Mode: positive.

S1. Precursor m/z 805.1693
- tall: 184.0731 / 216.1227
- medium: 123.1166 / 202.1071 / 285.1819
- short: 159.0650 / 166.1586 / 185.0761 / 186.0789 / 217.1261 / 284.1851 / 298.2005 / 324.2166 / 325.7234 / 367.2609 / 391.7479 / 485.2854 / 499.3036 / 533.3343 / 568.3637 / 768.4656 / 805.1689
Low-mass fragments fit 166.1586 C11H20N+, 159.0650 C7H11O4+, 123.1166 C9H15+. The spectrum may be mixed. It comes off at 6.2 min. CE 30.

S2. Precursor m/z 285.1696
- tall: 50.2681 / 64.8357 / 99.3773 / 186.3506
Ion formula probably C15H25O5+. This ion alone may not settle the call. Much of the strong signal is not assigned to this ion. The spectrum may be mixed. It comes off at 6.2 min. CE 30.

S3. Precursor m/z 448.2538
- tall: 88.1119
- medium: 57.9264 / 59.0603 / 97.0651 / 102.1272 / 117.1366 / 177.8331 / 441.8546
Low-mass fragments fit 102.1272 C6H16N+, 88.1119 C5H14N+, 59.0603 C2H7N2+. The spectrum may be mixed. It comes off at 6.2 min. CE 30.

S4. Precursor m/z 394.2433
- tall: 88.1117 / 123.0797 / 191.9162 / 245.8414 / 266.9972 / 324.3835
Ion formula probably C18H36NO8+. This ion alone may not settle the call. Much of the strong signal is not assigned to this ion. It comes off at 6.2 min. CE 30.

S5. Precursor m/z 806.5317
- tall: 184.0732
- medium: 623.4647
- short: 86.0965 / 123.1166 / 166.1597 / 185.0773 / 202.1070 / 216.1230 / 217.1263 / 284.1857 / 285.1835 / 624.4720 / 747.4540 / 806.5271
Ion formula probably C43H78NNaO9P+. Class: Glycerophospholipids. This ion alone may not settle the call. Confidence 0.85. The spectrum may be mixed. It comes off at 6.2 min. CE 30.
Peaks: 86.0965 C5H12N+ | 123.1166 C9H15+ | 202.1070 C9H16NO4+ | 216.1230 C10H18NO4+ | 285.1835 C19H25O2+ | 747.4540 C40H69NaO9P+ loss of C3H9N | 806.5271 precursor

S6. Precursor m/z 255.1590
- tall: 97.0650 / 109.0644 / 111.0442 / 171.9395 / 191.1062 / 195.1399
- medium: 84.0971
Ion formula probably C14H23O4+. This scan alone may not settle the call. Confidence 0.70. The spectrum may be mixed. It comes off at 6.2 min. CE 30.
Peaks: 97.0650 C6H9O+ loss of C8H14O3 | 109.0644 C7H9O+ loss of C7H14O3 | 111.0442 C6H7O2+ loss of C8H16O2 | 191.1062 C12H15O2+ loss of C2H8O2
Chance of each structure for C14H22O4 [M+H]+: CCOC(=O)C1=CC(OC(CC)CC)C2OC2C1: 10% | something else: 90%

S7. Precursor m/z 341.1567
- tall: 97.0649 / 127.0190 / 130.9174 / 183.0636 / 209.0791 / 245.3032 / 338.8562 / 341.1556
Ion formula probably C15H26NaO7+. This spectrum alone may not be enough to confirm it. The spectrum may be mixed. It comes off at 6.2 min. CE 30.

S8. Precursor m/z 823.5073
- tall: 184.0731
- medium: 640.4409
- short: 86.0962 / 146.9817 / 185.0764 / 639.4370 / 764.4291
Composition C46H74NNaO8P+; not identified further. Class: Glycerophospholipids. What was isolated is the M+1 isotope of that ion. Confidence 0.96. The spectrum may be mixed. It comes off at 6.2 min. CE 30.

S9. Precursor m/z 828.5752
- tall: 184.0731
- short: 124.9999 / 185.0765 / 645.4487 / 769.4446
Ion formula probably C45H83NO10P+. This scan alone may not settle the call. Confidence 0.70. It comes off at 6.2 min. CE 30.
Peaks: 184.0731 C5H15NO4P+ | 645.4487 C35H66O8P+ loss of C10H17NO2

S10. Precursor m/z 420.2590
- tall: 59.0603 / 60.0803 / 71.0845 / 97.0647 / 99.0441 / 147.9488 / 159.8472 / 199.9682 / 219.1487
Ion formula probably C20H38NO8+. This scan alone may not settle the call. It comes off at 6.2 min. CE 30.

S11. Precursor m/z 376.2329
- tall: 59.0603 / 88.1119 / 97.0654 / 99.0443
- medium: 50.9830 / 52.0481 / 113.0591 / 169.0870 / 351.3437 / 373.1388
Ion formula probably C18H34NO7+. This scan alone may not settle the call. It comes off at 6.2 min. CE 30.

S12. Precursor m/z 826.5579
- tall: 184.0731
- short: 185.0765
Ion formula probably C45H81NO10P+. Class: Glycerophospholipids. Confidence 0.73. The spectrum may be mixed. It comes off at 6.2 min. CE 30.
Peaks: 184.0731 C5H15NO4P+
Chance of each structure for C45H80NO10P [M+H]+: CCCCCCCCCCCCCCCCC(=O)OCC(COP(=O)([O-])OCC[N+](C)(C)C)OC(=O)CCCC=CCC1C=CC(=O)C1C=CC(O)CCCCC: 13% | CCCCCCCCCCCCCCCCC(=O)OC(COC(=O)CCCC=CCC1C=CC(=O)C1C=CC(O)CCCCC)COP(=O)([O-])OCC[N+](C)(C)C: 7% | something else: 80%

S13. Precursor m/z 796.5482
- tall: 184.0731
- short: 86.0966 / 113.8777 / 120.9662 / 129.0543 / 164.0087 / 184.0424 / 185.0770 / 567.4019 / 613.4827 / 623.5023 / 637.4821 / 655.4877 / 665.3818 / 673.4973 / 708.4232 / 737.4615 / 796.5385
C44H79NO9P+; most likely C44H78NO9P as [M+H]+. No structure assigned. Class: Glycerophospholipids. Confidence 0.89. The spectrum may be mixed. It comes off at 6.2 min. CE 30.
Peaks: 184.0731 C5H15NO4P+ | 567.4019 C29H60O8P+ | 613.4827 C39H65O5+ loss of C5H14NO4P | 655.4877 C34H72O9P+ loss of C10H7N | 796.5385 precursor

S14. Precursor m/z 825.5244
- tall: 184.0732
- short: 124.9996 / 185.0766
Ion formula probably C46H76NNaO8P+. Class: Glycerophospholipids. What was isolated is the M+1 isotope of that ion. Confidence 0.80. The spectrum may be mixed. It comes off at 6.2 min. CE 30.

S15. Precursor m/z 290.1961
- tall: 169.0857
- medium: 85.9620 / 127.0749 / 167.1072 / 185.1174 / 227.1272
C14H28NO5+; most likely C14H24O5 as [M+NH4]+. No structure assigned. Much of the strong signal is not assigned to this ion. The spectrum may be mixed. It comes off at 6.2 min. CE 30.

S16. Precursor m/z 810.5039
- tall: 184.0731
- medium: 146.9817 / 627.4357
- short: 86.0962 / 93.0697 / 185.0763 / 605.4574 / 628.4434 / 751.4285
Ion formula probably C45H74NNaO8P+. Class: Glycerophospholipids. This ion alone may not settle the call. Confidence 0.81. It comes off at 6.2 min. CE 30.
Peaks: 86.0962 C5H12N+ | 146.9817 C2H5NaO4P+ | 628.4434 C36H64NNaO4P+ loss of C9H10O4 | 751.4285 C42H65NaO8P+ loss of C3H9N

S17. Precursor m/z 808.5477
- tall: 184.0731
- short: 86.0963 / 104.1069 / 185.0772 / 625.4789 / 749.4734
Ion formula probably C45H79NO9P+. It comes off at 6.3 min. CE 30.
Peaks: 86.0963 C5H12N+ | 184.0731 C5H15NO4P+ | 625.4789 C33H70O8P+ loss of C12H9NO | 749.4734 C42H70O9P+ loss of C3H9N

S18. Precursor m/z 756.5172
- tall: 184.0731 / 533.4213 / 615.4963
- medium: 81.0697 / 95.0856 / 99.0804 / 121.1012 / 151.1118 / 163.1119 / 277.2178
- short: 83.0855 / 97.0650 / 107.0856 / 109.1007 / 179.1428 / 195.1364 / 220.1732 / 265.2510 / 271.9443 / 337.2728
Ion formula probably C41H75NO9P+. Class: Glycerophospholipids. Confidence 0.81. It comes off at 6.3 min. CE 30.
Peaks: 81.0697 C6H9+ | 83.0855 C6H11+ | 95.0856 C7H11+ | 97.0650 C6H9O+ | 99.0804 C6H11O+ | 107.0856 C8H11+ | 109.1007 C8H13+ | 121.1012 C9H13+ | 151.1118 C10H15O+ | 163.1119 C11H15O+ | 179.1428 C12H19O+ | 184.0731 C5H15NO4P+ | 337.2728 C21H37O3+ | 615.4963 C39H67O5+ loss of C2H8NO4P

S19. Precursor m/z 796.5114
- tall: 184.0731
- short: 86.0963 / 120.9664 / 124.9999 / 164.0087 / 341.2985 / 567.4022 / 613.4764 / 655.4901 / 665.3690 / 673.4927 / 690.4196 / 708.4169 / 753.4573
Ion formula probably C43H75NO10P+. Confidence 0.78. It comes off at 6.3 min. CE 30.
Peaks: 86.0963 C5H12N+ | 184.0731 C5H15NO4P+

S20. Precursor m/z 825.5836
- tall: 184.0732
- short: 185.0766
Likely the lipid PC 38:5;O (C46H82NO9P, [M+H]+). What was isolated is the M+1 isotope of that ion. Confidence 0.77. The spectrum may be mixed. It comes off at 6.3 min. CE 30.

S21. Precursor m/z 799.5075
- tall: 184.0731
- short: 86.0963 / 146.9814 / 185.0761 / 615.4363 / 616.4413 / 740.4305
Composition C44H74NNaO8P+; not identified further. Class: Glycerophospholipids. What was isolated is the M+1 isotope of that ion. Confidence 0.95. It comes off at 6.3 min. CE 30.

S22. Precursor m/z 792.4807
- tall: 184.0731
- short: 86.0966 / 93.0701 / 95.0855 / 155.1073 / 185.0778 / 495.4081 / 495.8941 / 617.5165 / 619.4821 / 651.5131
Likely the lipid PS 37:7 (C43H70NO10P, [M+H]+). Confidence 0.76. The spectrum may be mixed. It comes off at 6.3 min. CE 30.
Peaks: 86.0966 C5H12N+ | 93.0701 C7H9+ | 95.0855 C7H11+ | 184.0731 C5H15NO4P+ | 617.5165 C42H67NO2+•

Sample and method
Source: Caenorhabditis elegans
Acquired on: Thermo Orbitrap ID-X Tribrid
Time: day 1 adult
Genotype: wild type
Method: positive mode lipidomics, C18
Material: whole worms (day 1 adults)
Medium: NGM plates with OP50, 51 mM NaCl
Run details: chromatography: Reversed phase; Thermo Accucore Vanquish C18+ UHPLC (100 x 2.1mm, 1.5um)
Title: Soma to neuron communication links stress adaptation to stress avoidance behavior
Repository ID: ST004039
